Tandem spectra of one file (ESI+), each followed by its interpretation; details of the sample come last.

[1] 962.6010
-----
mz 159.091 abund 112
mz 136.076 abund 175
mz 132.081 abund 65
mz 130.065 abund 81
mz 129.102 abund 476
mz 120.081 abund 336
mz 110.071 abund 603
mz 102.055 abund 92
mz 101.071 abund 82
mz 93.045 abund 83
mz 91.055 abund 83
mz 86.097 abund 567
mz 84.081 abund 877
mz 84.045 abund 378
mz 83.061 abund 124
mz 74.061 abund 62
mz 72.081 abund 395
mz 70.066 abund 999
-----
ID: By mass alone: 159.091 C10H11N2+, 132.081 C9H10N+, 130.065 C9H8N+, 120.081 C8H10N+, 110.071 C5H8N3+, 102.055 C4H8NO2+, 101.071 C4H9N2O+, 93.045 C5H5N2+, 91.055 C7H7+, 86.097 C5H12N+, 84.081 C5H10N+, 84.045 C4H6NO+, 83.061 C4H7N2+, 74.061 C3H8NO+, 72.081 C4H10N+, 70.066 C4H8N+. RT 2.5 min.

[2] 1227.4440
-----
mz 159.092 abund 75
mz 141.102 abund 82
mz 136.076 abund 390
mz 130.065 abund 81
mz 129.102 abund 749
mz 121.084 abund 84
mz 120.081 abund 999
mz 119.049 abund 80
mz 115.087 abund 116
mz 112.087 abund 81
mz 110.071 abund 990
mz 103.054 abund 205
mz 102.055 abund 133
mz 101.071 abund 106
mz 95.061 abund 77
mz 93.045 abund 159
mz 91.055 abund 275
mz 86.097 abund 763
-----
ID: By mass alone: 159.092 C10H11N2+, 130.065 C9H8N+, 120.081 C8H10N+, 115.087 C5H11N2O+, 112.087 C5H10N3+, 110.071 C5H8N3+, 103.054 C8H7+, 102.055 C4H8NO2+, 101.071 C4H9N2O+, 95.061 C5H7N2+, 93.045 C5H5N2+, 91.055 C7H7+, 86.097 C5H12N+. RT 2.5 min.

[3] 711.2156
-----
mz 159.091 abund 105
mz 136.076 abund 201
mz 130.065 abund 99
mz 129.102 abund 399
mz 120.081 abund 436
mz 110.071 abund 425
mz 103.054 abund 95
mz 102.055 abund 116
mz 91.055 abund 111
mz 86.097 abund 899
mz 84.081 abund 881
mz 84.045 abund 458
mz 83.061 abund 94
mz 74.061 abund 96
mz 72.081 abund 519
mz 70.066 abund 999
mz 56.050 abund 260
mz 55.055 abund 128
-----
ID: Candidate ion formulas, none certain: C21H39N6O21+ (100% of fragment height). By mass alone: 159.091 C10H11N2+, 130.065 C9H8N+, 120.081 C8H10N+, 110.071 C5H8N3+, 103.054 C8H7+, 102.055 C4H8NO2+, 91.055 C7H7+, 86.097 C5H12N+, 84.081 C5H10N+, 84.045 C4H6NO+, 83.061 C4H7N2+, 74.061 C3H8NO+, 72.081 C4H10N+, 70.066 C4H8N+, 56.050 C3H6N+, 55.055 C4H7+. RT 2.5 min.

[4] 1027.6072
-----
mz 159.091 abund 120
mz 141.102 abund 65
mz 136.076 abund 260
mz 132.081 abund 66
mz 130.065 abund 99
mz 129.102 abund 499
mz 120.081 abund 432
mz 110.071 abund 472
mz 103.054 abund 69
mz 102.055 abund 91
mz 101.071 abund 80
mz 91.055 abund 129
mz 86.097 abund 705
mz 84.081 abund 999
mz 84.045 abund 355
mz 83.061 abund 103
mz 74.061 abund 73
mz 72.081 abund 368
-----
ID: By mass alone: 159.091 C10H11N2+, 132.081 C9H10N+, 130.065 C9H8N+, 120.081 C8H10N+, 110.071 C5H8N3+, 103.054 C8H7+, 102.055 C4H8NO2+, 101.071 C4H9N2O+, 91.055 C7H7+, 86.097 C5H12N+, 84.081 C5H10N+, 84.045 C4H6NO+, 83.061 C4H7N2+, 74.061 C3H8NO+, 72.081 C4H10N+. RT 2.5 min.

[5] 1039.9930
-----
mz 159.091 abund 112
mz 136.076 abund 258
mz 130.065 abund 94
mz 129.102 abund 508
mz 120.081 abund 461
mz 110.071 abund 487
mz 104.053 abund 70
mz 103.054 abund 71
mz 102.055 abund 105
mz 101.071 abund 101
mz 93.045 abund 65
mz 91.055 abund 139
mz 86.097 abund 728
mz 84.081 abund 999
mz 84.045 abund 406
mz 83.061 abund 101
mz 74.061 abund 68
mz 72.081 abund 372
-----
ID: By mass alone: 159.091 C10H11N2+, 130.065 C9H8N+, 120.081 C8H10N+, 110.071 C5H8N3+, 103.054 C8H7+, 102.055 C4H8NO2+, 101.071 C4H9N2O+, 93.045 C5H5N2+, 91.055 C7H7+, 86.097 C5H12N+, 84.081 C5H10N+, 84.045 C4H6NO+, 83.061 C4H7N2+, 74.061 C3H8NO+, 72.081 C4H10N+. RT 2.5 min.

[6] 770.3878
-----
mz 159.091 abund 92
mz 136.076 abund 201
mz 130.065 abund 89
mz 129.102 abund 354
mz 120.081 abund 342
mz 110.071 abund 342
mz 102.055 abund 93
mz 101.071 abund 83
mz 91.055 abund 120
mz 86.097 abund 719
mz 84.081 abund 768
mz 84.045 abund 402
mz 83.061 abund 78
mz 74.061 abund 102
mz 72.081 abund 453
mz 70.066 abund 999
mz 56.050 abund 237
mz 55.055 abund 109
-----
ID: By mass alone: 159.091 C10H11N2+, 130.065 C9H8N+, 120.081 C8H10N+, 110.071 C5H8N3+, 102.055 C4H8NO2+, 101.071 C4H9N2O+, 91.055 C7H7+, 86.097 C5H12N+, 84.081 C5H10N+, 84.045 C4H6NO+, 83.061 C4H7N2+, 74.061 C3H8NO+, 72.081 C4H10N+, 70.066 C4H8N+, 56.050 C3H6N+, 55.055 C4H7+. RT 2.5 min.

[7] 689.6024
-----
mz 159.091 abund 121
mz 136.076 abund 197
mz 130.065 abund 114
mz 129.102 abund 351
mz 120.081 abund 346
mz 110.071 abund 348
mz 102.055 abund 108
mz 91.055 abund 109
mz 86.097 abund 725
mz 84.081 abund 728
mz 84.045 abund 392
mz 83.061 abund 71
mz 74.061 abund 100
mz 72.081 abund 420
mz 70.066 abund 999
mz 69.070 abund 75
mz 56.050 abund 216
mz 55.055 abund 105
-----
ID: Candidate ion formulas, none certain: C39H81N2O7+ (94% of fragment height). By mass alone: 159.091 C10H11N2+, 130.065 C9H8N+, 120.081 C8H10N+, 110.071 C5H8N3+, 102.055 C4H8NO2+, 91.055 C7H7+, 86.097 C5H12N+, 84.081 C5H10N+, 84.045 C4H6NO+, 83.061 C4H7N2+, 74.061 C3H8NO+, 72.081 C4H10N+, 70.066 C4H8N+, 69.070 C5H9+, 56.050 C3H6N+, 55.055 C4H7+. RT 2.5 min.

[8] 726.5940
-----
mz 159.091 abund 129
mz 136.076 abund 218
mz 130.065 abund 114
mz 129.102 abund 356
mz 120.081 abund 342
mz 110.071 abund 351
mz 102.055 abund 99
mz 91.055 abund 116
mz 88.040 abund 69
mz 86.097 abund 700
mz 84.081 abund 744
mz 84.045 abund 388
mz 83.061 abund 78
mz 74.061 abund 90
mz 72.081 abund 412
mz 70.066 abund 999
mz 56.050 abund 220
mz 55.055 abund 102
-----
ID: By mass alone: 159.091 C10H11N2+, 130.065 C9H8N+, 120.081 C8H10N+, 110.071 C5H8N3+, 102.055 C4H8NO2+, 91.055 C7H7+, 88.040 C3H6NO2+, 86.097 C5H12N+, 84.081 C5H10N+, 84.045 C4H6NO+, 83.061 C4H7N2+, 74.061 C3H8NO+, 72.081 C4H10N+, 70.066 C4H8N+, 56.050 C3H6N+, 55.055 C4H7+. RT 2.5 min.

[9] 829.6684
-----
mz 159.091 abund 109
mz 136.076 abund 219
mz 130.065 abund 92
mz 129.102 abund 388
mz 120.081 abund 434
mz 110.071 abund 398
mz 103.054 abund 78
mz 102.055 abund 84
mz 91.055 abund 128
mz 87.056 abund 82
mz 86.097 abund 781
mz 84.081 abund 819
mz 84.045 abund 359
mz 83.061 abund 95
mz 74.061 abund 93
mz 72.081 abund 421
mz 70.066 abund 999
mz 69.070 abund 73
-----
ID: By mass alone: 159.091 C10H11N2+, 130.065 C9H8N+, 120.081 C8H10N+, 110.071 C5H8N3+, 103.054 C8H7+, 102.055 C4H8NO2+, 91.055 C7H7+, 87.056 C3H7N2O+, 86.097 C5H12N+, 84.081 C5H10N+, 84.045 C4H6NO+, 83.061 C4H7N2+, 74.061 C3H8NO+, 72.081 C4H10N+, 70.066 C4H8N+, 69.070 C5H9+. RT 2.6 min.

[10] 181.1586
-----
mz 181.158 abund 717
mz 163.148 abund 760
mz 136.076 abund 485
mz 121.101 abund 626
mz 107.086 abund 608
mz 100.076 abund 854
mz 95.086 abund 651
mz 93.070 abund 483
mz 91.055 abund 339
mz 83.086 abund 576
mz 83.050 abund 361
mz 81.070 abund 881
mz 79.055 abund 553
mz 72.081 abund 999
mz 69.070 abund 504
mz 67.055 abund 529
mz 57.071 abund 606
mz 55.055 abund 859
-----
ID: Mass differences fit H2O to 163.148. By mass alone: 163.148 C12H19+, 121.101 C9H13+, 107.086 C8H11+, 95.086 C7H11+, 93.070 C7H9+, 83.086 C6H11+, 83.050 C5H7O+, 81.070 C6H9+, 79.055 C6H7+, 69.070 C5H9+, 67.055 C5H7+, 57.071 C4H9+, 55.055 C4H7+. RT 2.6 min.

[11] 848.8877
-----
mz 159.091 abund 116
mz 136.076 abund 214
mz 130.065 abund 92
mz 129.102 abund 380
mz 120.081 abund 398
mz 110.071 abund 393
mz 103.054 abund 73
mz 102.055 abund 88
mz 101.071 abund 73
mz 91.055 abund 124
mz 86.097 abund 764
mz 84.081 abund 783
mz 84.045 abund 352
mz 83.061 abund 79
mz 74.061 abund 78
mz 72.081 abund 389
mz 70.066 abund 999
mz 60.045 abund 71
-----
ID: By mass alone: 159.091 C10H11N2+, 130.065 C9H8N+, 120.081 C8H10N+, 110.071 C5H8N3+, 103.054 C8H7+, 102.055 C4H8NO2+, 101.071 C4H9N2O+, 91.055 C7H7+, 86.097 C5H12N+, 84.081 C5H10N+, 84.045 C4H6NO+, 83.061 C4H7N2+, 74.061 C3H8NO+, 72.081 C4H10N+, 70.066 C4H8N+, 60.045 C2H6NO+. RT 2.6 min.

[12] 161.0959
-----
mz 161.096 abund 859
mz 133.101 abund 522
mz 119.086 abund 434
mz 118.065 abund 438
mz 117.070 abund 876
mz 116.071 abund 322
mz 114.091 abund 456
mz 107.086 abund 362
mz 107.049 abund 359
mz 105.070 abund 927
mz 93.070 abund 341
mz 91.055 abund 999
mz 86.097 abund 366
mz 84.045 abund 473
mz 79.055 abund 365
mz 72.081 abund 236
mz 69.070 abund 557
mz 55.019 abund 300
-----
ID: Mass differences fit CO to 133.101, C2H2O to 119.086. By mass alone: 133.101 C10H13+, 119.086 C9H11+, 118.065 C8H8N+, 117.070 C9H9+, 107.086 C8H11+, 107.049 C7H7O+, 105.070 C8H9+, 93.070 C7H9+, 91.055 C7H7+, 86.097 C5H12N+, 79.055 C6H7+, 69.070 C5H9+, 55.019 C3H3O+. RT 2.6 min.

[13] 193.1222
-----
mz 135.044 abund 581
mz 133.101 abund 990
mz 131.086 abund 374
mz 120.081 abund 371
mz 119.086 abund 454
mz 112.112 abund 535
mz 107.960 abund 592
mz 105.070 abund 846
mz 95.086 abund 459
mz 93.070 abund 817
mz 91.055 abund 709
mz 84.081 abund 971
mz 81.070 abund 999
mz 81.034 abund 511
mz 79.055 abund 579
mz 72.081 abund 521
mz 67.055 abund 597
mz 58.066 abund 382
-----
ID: Mass differences fit C2H4O2 to 133.101. By mass alone: 133.101 C10H13+, 131.086 C10H11+, 120.081 C8H10N+, 119.086 C9H11+, 112.112 C7H14N+, 105.070 C8H9+, 95.086 C7H11+, 93.070 C7H9+, 91.055 C7H7+, 84.081 C5H10N+, 81.070 C6H9+, 81.034 C5H5O+, 79.055 C6H7+, 72.081 C4H10N+, 67.055 C5H7+, 58.066 C3H8N+. RT 2.6 min.

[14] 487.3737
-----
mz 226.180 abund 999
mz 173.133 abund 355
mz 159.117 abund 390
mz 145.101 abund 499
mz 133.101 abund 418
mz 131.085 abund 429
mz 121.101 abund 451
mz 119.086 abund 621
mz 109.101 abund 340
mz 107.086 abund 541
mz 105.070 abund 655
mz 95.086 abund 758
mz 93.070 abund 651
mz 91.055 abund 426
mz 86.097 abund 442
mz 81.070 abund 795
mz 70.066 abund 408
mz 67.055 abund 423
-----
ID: Best ion formula, uncertain: C26H51N2O6+. Another ion of the same compound would help confirm this. RT 2.6 min.
Peaks: m/z 67.055 C5H7+ | m/z 70.066 C4H8N+ | m/z 81.070 C6H9+ | m/z 86.097 C5H12N+ | m/z 91.055 C7H7+ | m/z 93.070 C7H9+ | m/z 95.086 C7H11+ | m/z 105.070 C8H9+ | m/z 107.086 C8H11+ | m/z 109.101 C8H13+ | m/z 119.086 C9H11+ | m/z 121.101 C9H13+ | m/z 131.085 C10H11+ | m/z 133.101 C10H13+ | m/z 145.101 C11H13+ | m/z 159.117 C12H15+ | m/z 173.133 C13H17+ | m/z 226.180 C13H24NO2+

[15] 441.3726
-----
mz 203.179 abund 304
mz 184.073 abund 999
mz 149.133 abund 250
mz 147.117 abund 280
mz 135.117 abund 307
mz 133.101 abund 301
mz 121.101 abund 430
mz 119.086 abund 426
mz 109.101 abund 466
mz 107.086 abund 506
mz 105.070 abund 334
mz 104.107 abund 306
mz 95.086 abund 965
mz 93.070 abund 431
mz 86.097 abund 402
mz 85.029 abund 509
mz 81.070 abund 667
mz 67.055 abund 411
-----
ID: By mass alone: 149.133 C11H17+, 147.117 C11H15+, 135.117 C10H15+, 133.101 C10H13+, 121.101 C9H13+, 119.086 C9H11+, 109.101 C8H13+, 107.086 C8H11+, 105.070 C8H9+, 104.107 C5H14NO+, 95.086 C7H11+, 93.070 C7H9+, 86.097 C5H12N+, 85.029 C4H5O2+, 81.070 C6H9+, 67.055 C5H7+. RT 2.7 min.

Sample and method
Sample origin: Mus musculus
Instrument: Q Exactive Plus
Treatment: infected, vehicle (water)
Health: acute Chagas disease
Time: 17 days after infection
Strain: C3H/HeJ
Method: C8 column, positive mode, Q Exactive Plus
Material: oesophagus
Title: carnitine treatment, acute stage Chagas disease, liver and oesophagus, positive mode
